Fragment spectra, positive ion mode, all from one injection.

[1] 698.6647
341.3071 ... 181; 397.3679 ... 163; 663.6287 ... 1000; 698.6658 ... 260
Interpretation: Best ion formula, uncertain: C43H88NO5+. Observed at 568 s.
Peaks:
- m/z 698.6658 precursor
- m/z 663.6287 C43H83O4+ (loss of H2O + NH3)
- m/z 397.3679 C25H49O3+
- m/z 341.3071 C21H41O3+

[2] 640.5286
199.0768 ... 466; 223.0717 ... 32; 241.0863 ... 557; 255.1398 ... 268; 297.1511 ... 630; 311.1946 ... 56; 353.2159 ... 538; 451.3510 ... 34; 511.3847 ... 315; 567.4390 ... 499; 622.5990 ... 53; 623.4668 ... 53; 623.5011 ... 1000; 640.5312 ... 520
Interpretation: Best ion formula, uncertain: C41H70NO4+. Another ion of the same compound would help confirm this. Observed at 576 s.

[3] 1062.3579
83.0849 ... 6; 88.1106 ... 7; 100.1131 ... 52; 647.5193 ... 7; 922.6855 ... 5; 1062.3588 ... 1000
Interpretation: Low-mass fragments fit 100.1131 C6H14N+, 83.0849 C6H11+. No formula scored well. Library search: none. Observed at 580 s.

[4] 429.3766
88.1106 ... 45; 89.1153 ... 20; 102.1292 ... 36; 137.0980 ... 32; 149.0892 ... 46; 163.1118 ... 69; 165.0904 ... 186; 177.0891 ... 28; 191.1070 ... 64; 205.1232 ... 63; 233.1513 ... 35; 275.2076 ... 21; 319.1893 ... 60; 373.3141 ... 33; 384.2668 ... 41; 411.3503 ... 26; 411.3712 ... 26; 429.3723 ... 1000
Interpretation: Composition C29H49O2+; not identified further. This scan alone may not settle the call. Observed at 586 s.

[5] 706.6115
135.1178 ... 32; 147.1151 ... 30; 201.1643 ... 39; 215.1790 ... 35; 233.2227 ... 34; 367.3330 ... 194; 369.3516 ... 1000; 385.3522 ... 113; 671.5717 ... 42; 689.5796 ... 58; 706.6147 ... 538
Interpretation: Lipid CE 20:4;O (C47H76O3, [M+NH4]+); chains and positions are not fixed. This scan alone may not settle the call. Confidence 0.91. Observed at 586 s.
Peaks:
- m/z 706.6147 precursor
- m/z 369.3516 C27H45+

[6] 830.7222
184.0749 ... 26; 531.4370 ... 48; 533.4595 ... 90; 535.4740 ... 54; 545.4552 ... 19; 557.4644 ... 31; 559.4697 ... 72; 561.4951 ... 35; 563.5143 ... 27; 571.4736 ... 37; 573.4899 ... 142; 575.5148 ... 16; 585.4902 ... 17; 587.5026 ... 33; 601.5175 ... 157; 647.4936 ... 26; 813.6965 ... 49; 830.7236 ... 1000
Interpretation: Composition C52H96NO6+; not identified further. Likely class: Glycerolipids. Confidence 0.99. Observed at 591 s.
Peaks:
- m/z 830.7236 precursor
- m/z 813.6965 C52H93O6+ (loss of NH3)
- m/z 587.5026 C38H67O4+
- m/z 585.4902 C38H65O4+
- m/z 573.4899 C37H65O4+
- m/z 571.4736 C37H63O4+
- m/z 545.4552 C35H61O4+
- m/z 535.4740 C34H63O4+
- m/z 533.4595 C34H61O4+
- m/z 184.0749 C9H12O4+•

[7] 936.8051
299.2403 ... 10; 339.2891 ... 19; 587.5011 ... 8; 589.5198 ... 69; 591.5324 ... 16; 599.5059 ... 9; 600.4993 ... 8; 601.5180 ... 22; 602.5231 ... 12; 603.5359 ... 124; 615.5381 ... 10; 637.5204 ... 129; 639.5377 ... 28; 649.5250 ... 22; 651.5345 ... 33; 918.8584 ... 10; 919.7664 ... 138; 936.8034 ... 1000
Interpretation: Composition C60H106NO6+; not identified further. Confidence 0.99. Observed at 615 s.
Peaks:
- m/z 936.8034 precursor
- m/z 651.5345 C43H71O4+
- m/z 649.5250 C43H69O4+
- m/z 639.5377 C42H71O4+
- m/z 637.5204 C42H69O4+
- m/z 615.5381 C40H71O4+
- m/z 603.5359 C39H71O4+
- m/z 601.5180 C39H69O4+
- m/z 600.4993 C38H66NO4+
- m/z 599.5059 C39H67O4+
- m/z 589.5198 C38H69O4+
- m/z 339.2891 C21H39O3+
- m/z 299.2403 C21H31O+

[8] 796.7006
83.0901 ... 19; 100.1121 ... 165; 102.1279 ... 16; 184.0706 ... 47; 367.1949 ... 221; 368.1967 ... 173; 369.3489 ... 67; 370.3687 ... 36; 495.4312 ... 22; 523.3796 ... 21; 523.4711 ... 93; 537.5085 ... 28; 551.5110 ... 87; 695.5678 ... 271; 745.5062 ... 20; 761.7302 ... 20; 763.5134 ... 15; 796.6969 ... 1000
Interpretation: Low-mass fragments fit 102.1279 C6H16N+, 100.1121 C6H14N+. No formula scored well. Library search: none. Observed at 630 s.

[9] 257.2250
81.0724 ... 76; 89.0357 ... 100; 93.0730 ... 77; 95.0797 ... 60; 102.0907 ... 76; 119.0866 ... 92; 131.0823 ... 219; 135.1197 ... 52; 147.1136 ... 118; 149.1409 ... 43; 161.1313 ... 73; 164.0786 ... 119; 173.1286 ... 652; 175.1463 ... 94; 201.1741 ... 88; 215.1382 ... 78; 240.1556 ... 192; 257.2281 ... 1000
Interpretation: No formula scored well. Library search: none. Observed at 642 s.

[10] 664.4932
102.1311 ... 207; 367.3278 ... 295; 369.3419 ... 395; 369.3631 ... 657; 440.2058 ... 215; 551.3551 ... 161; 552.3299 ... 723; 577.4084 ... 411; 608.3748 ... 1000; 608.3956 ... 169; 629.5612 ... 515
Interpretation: Best ion formula, uncertain: C35H71NO8P+. Observed at 642 s.

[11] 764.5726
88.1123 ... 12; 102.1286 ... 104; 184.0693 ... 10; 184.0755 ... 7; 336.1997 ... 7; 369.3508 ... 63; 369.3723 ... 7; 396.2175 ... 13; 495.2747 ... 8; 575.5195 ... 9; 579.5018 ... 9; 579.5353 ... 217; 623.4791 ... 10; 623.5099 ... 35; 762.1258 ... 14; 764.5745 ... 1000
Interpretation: Low-mass fragments fit 102.1286 C6H16N+, 88.1123 C5H14N+. No formula scored well. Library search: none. Observed at 655 s.

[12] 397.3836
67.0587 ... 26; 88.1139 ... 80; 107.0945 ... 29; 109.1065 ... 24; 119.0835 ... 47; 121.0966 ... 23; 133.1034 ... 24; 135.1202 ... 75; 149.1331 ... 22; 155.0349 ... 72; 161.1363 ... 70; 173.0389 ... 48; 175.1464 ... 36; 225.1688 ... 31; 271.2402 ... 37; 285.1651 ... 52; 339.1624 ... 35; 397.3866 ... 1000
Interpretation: Low-mass fragments fit 149.1331 C11H17+, 121.0966 C4H13N2O2+. No formula scored well. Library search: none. Observed at 675 s.

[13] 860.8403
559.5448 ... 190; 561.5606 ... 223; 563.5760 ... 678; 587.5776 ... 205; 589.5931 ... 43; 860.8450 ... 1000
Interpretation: Best ion formula, uncertain: C56H110NO4+. Confidence 0.52. Observed at 684 s.
Peaks:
- m/z 860.8450 precursor
- m/z 589.5931 C40H77O2+
- m/z 587.5776 C40H75O2+
- m/z 563.5760 C38H75O2+
- m/z 561.5606 C38H73O2+
- m/z 559.5448 C38H71O2+

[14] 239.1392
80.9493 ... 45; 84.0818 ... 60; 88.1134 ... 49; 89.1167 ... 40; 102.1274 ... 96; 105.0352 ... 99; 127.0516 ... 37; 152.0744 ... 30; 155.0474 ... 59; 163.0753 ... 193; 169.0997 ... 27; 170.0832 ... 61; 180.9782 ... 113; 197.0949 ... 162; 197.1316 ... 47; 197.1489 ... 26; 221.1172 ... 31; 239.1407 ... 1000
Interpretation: Best ion formula, uncertain: C12H19N2O3+. This spectrum alone may not be enough to confirm it. Observed at 776 s.

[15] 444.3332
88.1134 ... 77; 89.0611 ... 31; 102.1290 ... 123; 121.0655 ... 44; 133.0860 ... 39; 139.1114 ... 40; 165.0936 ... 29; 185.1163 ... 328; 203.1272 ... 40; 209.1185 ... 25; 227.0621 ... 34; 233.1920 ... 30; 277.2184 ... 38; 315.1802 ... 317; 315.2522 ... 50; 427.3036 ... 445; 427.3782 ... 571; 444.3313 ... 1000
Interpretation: Best ion formula, uncertain: C24H46NO6+. This spectrum alone may not be enough to confirm it. Observed at 785 s.

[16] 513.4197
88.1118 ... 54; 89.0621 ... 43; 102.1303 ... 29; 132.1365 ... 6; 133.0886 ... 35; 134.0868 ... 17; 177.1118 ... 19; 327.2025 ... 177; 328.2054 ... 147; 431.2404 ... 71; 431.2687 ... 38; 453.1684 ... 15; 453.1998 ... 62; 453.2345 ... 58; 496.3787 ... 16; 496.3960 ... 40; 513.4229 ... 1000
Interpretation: Losses from the precursor: NH3 to 496.3960. Low-mass fragments fit 88.1118 C5H14N+. No formula scored well. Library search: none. Observed at 806 s.

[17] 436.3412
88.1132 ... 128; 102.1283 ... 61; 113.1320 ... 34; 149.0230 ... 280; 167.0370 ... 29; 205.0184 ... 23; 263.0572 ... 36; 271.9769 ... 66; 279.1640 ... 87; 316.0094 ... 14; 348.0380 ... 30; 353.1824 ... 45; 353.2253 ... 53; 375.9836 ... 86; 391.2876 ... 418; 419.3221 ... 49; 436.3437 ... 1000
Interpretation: Composition C26H46NO4+; not identified further. Likely class: Benzene and substituted derivatives. This scan alone may not settle the call. Confidence 0.97. Observed at 809 s.
Peaks:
- m/z 436.3437 precursor
- m/z 391.2876 C24H39O4+ (loss of C2H7N)
- m/z 149.0230 C8H5O3+
- m/z 113.1320 C8H17+

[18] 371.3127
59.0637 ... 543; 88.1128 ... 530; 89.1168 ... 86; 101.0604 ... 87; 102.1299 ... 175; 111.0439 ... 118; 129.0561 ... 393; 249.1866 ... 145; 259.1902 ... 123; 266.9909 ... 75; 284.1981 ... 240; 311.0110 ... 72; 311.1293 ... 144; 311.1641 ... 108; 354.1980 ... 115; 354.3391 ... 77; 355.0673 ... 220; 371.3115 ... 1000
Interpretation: Low-mass fragments fit 129.0561 C6H9O3+, 88.1128 C5H14N+. No formula scored well. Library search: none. Observed at 851 s.

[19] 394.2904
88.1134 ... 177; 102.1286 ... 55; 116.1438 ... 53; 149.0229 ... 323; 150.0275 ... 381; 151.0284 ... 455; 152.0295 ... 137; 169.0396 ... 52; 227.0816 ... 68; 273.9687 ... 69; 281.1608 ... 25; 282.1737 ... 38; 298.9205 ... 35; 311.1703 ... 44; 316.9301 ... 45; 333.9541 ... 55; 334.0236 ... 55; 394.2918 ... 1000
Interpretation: Low-mass fragments fit 116.1438 C7H18N+, 102.1286 C6H16N+, 88.1134 C5H14N+. No formula scored well. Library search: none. Observed at 867 s.

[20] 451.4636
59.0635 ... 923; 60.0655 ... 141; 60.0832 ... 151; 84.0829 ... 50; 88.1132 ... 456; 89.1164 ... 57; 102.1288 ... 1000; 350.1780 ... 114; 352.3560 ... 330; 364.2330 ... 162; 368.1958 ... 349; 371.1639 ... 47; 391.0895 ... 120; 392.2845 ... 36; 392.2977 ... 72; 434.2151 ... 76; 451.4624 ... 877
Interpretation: Low-mass fragments fit 102.1288 C6H16N+, 88.1132 C5H14N+. No formula scored well. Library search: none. Observed at 876 s.

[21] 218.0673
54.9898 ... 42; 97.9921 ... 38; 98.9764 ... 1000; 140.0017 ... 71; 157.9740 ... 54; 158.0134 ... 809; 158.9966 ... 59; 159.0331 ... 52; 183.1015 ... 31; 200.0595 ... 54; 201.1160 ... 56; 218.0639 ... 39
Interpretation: Likely calcium adduct ion: CaC5H17NO4Na+. Confidence 0.55. Observed at 882 s.

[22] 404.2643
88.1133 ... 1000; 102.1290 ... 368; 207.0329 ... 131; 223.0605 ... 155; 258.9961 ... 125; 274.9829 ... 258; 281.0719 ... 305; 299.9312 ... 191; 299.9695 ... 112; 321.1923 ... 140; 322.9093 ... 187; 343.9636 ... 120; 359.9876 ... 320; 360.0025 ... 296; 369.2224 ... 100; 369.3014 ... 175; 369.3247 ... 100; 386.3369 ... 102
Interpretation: Low-mass fragments fit 102.1290 C6H16N+, 88.1133 C5H14N+. No formula scored well. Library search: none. Observed at 907 s.

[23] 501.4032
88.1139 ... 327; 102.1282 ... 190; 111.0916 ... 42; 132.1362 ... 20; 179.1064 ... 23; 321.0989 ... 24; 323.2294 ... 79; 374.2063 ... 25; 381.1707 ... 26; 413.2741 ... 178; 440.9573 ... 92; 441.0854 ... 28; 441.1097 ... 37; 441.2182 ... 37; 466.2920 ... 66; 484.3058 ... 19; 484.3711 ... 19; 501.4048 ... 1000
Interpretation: Low-mass fragments fit 111.0916 C6H11N2+, 102.1282 C6H16N+. No formula scored well. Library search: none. Observed at 908 s.

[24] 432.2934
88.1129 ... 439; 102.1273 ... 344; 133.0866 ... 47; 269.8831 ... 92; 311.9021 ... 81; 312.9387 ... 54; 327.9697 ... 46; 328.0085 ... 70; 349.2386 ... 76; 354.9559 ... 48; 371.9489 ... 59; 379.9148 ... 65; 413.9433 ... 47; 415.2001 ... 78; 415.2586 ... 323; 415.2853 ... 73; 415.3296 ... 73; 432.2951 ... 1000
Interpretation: Low-mass fragments fit 102.1273 C6H16N+, 88.1129 C5H14N+. No formula scored well. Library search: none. Observed at 912 s.

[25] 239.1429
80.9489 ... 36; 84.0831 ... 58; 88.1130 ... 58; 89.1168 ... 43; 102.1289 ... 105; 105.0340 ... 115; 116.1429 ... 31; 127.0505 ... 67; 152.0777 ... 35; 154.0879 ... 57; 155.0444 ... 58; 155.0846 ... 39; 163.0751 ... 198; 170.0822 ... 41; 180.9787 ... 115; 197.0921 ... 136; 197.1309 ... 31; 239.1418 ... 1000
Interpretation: Low-mass fragments fit 116.1429 C7H18N+, 102.1289 C6H16N+, 88.1130 C5H14N+. No formula scored well. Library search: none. Observed at 940 s.

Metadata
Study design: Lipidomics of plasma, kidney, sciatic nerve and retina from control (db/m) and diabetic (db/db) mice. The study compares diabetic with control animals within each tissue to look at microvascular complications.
Run details: run type: pooled QC
Study: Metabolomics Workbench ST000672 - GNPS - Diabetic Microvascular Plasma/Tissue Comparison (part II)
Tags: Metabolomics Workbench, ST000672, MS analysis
